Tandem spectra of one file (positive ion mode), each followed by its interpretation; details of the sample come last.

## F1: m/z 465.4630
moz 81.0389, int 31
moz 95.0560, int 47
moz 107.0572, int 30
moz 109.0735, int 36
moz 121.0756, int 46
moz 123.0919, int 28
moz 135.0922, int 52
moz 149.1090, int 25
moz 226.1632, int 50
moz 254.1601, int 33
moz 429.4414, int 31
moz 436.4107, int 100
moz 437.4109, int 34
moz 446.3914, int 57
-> Neutral losses: 2 H2O to 429.4414. By mass alone: 123.0919 C7H11N2+, 121.0756 C7H9N2+. Formula: undetermined. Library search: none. Elutes at 430 s.

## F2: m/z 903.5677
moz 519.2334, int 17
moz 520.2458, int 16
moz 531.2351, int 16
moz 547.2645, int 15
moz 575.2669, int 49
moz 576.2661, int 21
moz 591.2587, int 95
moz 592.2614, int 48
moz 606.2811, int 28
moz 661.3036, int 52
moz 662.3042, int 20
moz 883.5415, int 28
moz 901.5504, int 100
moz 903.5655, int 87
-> Best ion formula, uncertain: C55H75N4O7+. The call may need more than this one scan. Elutes at 547 s.

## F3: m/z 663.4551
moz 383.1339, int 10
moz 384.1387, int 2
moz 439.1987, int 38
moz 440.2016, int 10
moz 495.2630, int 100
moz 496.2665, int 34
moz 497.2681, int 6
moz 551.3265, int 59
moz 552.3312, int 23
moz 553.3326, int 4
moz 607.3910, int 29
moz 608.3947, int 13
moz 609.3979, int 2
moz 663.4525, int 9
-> Ion formula C42H64O4P+; adduct and structure open. A better scan would help confirm this. Elutes at 503 s.

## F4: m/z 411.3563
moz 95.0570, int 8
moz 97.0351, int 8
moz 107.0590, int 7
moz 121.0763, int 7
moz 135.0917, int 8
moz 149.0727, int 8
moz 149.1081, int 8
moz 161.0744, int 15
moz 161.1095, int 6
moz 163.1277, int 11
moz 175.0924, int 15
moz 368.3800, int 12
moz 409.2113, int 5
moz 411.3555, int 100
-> By mass alone: 135.0917 C8H11N2+, 121.0763 C7H9N2+. Formula: undetermined. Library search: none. Elutes at 469 s.

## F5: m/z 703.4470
moz 383.1295, int 2
moz 439.1985, int 20
moz 440.2077, int 2
moz 495.2631, int 100, id C28H41NaO4P+
moz 496.2676, int 6
moz 551.3282, int 97, id C34H48O4P+
moz 552.3299, int 5
moz 607.3912, int 95, id C38H56O4P+
moz 608.3917, int 4
moz 663.4524, int 61
moz 664.4566, int 3
moz 701.4133, int 7
moz 701.5284, int 2
moz 701.5719, int 2
-> Best ion formula, uncertain: C42H65NaO5P+. Estimated probability 0.87. Elutes at 509 s.

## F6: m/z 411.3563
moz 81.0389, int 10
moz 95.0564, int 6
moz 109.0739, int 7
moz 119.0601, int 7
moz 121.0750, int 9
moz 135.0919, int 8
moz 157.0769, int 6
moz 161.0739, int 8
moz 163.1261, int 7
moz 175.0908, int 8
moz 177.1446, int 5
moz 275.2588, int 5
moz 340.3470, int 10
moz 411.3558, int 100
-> By mass alone: 135.0919 C8H11N2+, 119.0601 C7H7N2+. Formula: undetermined. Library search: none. Elutes at 474 s.

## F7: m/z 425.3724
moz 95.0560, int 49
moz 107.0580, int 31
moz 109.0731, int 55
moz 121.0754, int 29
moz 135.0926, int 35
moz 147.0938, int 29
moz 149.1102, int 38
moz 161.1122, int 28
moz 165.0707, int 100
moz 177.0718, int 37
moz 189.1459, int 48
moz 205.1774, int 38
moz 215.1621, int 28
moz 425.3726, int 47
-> Formula: undetermined. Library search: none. Elutes at 443 s.

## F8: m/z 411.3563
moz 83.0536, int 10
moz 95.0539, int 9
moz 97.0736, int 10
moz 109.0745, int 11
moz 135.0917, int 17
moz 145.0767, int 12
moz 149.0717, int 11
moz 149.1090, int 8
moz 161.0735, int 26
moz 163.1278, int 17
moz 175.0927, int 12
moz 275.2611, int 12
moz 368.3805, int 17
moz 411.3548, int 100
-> By mass alone: 135.0917 C8H11N2+. Formula: undetermined. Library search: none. Elutes at 468 s.

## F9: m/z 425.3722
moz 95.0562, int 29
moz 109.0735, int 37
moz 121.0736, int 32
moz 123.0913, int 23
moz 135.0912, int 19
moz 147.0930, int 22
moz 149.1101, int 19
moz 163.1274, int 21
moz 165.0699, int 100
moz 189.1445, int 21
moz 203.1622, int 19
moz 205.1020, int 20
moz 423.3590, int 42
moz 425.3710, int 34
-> By mass alone: 135.0912 C8H11N2+, 123.0913 C7H11N2+. Formula: undetermined. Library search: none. Elutes at 445 s.

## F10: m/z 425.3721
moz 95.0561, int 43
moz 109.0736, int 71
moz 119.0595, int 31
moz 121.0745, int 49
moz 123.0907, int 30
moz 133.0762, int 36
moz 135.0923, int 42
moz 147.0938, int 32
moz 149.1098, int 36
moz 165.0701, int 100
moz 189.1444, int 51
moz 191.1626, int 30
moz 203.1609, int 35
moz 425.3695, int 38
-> By mass alone: 165.0701 C13H9+, 133.0762 C8H9N2+. Formula: undetermined. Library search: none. Elutes at 439 s.

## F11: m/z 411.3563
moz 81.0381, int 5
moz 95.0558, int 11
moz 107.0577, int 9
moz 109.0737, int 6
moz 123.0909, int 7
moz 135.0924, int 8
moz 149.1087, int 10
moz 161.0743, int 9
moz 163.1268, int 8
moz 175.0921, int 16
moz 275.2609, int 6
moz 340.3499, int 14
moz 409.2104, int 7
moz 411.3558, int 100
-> Formula: undetermined. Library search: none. Elutes at 475 s.

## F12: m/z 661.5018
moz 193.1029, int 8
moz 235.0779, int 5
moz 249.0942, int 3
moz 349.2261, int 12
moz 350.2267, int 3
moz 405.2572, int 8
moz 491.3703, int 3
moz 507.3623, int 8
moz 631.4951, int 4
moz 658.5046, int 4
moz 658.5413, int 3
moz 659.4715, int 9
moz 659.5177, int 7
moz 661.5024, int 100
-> Formula: undetermined. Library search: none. Elutes at 458 s.

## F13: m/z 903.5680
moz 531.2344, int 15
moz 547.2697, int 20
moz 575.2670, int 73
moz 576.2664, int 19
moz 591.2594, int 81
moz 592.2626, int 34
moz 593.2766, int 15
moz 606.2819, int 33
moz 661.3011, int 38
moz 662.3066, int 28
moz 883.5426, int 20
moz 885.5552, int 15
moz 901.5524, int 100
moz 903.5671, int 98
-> Best ion formula, uncertain: C55H75N4O7+. The call may need more than this one scan. Elutes at 551 s.

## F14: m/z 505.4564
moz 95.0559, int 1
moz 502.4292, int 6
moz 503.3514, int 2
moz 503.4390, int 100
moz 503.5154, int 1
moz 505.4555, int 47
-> Ranked ion formulas (unconfirmed): C32H61N2S+ (62% of fragment height). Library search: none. Elutes at 435 s.

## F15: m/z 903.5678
moz 460.2243, int 12
moz 492.2485, int 12, id C28H34N3O5+
moz 519.2333, int 12
moz 520.2446, int 44, id C29H34N3O6+
moz 521.2452, int 16
moz 575.2665, int 12
moz 606.2838, int 36
moz 607.2852, int 19
moz 825.5344, int 11
moz 885.5510, int 51, id C55H73N4O6+
moz 886.5564, int 40
moz 887.5660, int 16
moz 901.5494, int 12
moz 903.5667, int 100, id C55H75N4O7+ (precursor)
-> Best ion formula, uncertain: C55H75N4O7+. A better scan would help confirm this. Estimated probability 0.60. Elutes at 521 s.

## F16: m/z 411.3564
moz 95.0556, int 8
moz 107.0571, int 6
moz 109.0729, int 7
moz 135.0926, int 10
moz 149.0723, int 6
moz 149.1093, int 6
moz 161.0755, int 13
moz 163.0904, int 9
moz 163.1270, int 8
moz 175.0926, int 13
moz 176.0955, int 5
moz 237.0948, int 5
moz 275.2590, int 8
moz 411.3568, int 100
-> Formula: undetermined. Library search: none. Elutes at 471 s.

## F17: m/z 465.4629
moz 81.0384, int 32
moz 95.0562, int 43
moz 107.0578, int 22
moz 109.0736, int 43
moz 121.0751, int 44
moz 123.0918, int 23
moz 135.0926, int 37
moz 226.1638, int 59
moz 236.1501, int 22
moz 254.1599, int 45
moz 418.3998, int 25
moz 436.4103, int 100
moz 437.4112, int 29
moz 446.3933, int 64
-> By mass alone: 123.0918 C7H11N2+. Formula: undetermined. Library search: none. Elutes at 433 s.

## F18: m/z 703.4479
moz 283.2511, int 2
moz 383.1320, int 3
moz 439.1998, int 17, id C24H33NaO4P+
moz 495.2633, int 94, id C28H41NaO4P+
moz 496.2646, int 5
moz 551.3271, int 100
moz 552.3323, int 5
moz 607.3911, int 88, id C38H56O4P+
moz 608.3909, int 2
moz 663.4560, int 64
moz 664.4616, int 2
moz 700.6273, int 2
moz 701.4102, int 6
moz 701.5402, int 3
-> Best ion formula, uncertain: C42H65NaO5P+. Estimated probability 0.87. Elutes at 510 s.

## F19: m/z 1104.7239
moz 282.2650, int 4
moz 300.2744, int 4
moz 646.6103, int 3
moz 664.6266, int 12
moz 665.6344, int 3
moz 680.6688, int 3
moz 681.6220, int 2
moz 682.6333, int 100, id C42H84NO5+
moz 683.6390, int 60
moz 684.6475, int 13
-> Tentatively MIPC-D (C24), CCCCCCCCCCCCCCCCCCCCCC(O)C(O)C(=O)NC(COP(=O)(O)OC1C(O)C(O)C(O)C(O)C1OC1OC(CO)C(O)C(O)C1O)C(O)C(O)CCCCCCCCCCCCCC or a related isomer (C54H106NO19P, [M+H]+). Estimated probability 0.52. Elutes at 564 s.
Possible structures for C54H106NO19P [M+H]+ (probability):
- MIPC-D (C24), CCCCCCCCCCCCCCCCCCCCCC(O)C(O)C(=O)NC(COP(=O)(O)OC1C(O)C(O)C(O)C(O)C1OC1OC(CO)C(O)C(O)C1O)C(O)C(O)CCCCCCCCCCCCCC, p=10%
- other, p=90%

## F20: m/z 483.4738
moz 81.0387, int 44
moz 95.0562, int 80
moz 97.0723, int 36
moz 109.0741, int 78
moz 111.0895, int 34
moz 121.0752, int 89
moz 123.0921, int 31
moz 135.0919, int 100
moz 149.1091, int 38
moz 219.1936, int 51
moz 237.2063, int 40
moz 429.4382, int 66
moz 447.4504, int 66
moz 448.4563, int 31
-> By mass alone: 135.0919 C8H11N2+, 123.0921 C7H11N2+. Formula: undetermined. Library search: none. Elutes at 432 s.

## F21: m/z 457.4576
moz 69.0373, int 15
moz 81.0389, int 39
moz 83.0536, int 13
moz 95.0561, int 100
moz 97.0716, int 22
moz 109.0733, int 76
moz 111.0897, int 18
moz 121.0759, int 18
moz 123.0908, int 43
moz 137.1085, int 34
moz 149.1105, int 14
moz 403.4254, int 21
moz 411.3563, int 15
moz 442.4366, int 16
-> Neutral losses: 3 H2O to 403.4254. By mass alone: 121.0759 C7H9N2+. Formula: undetermined. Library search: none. Elutes at 440 s.

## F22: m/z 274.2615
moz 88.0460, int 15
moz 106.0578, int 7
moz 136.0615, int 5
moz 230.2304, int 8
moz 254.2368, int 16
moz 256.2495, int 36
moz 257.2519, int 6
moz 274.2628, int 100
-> Neutral losses: H2O to 256.2495. Formula: undetermined. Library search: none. Elutes at 479 s.

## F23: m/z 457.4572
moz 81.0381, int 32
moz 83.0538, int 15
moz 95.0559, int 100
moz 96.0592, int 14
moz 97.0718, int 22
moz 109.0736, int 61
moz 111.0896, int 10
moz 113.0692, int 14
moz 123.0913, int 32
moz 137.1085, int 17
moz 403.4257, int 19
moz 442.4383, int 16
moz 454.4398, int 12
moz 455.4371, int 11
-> Neutral losses: 3 H2O to 403.4257. By mass alone: 123.0913 C7H11N2+. Formula: undetermined. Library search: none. Elutes at 441 s.

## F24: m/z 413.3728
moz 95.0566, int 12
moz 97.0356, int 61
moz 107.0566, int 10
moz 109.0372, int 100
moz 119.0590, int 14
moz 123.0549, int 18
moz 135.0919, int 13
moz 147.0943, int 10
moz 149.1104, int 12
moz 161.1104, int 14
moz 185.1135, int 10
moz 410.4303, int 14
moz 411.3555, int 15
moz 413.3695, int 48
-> By mass alone: 135.0919 C8H11N2+, 123.0549 C6H7N2O+. Formula: undetermined. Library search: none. Elutes at 482 s.

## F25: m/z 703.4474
moz 383.1360, int 2
moz 439.1970, int 20
moz 495.2631, int 100, id C28H41NaO4P+
moz 496.2661, int 8
moz 551.3271, int 96
moz 552.3279, int 5
moz 607.3913, int 99, id C38H56O4P+
moz 608.3929, int 4
moz 610.6003, int 1
moz 663.4541, int 68, id C42H64O4P+
moz 664.4601, int 4
moz 701.4051, int 7
moz 701.5692, int 1
moz 703.4576, int 2
-> Best ion formula, uncertain: C42H65NaO5P+. Estimated probability 0.87. Elutes at 507 s.

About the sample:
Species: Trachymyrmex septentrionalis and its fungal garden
MS platform: impact HD
Study design: Extracts of Trachymyrmex septentrionalis fungus gardens were collected on sampling trips in New Jersey (2017) and North Carolina (2019) and profiled by LC-MS/MS. The design is observational, comparing sampling region and garden chamber, with blanks, QC and standards included.
Material: fungus garden
Latitude and longitude as deposited: 39.72 N, 74.69 W
Extract: dichloromethane:methanol 2:1
Chamber: top
Dataset: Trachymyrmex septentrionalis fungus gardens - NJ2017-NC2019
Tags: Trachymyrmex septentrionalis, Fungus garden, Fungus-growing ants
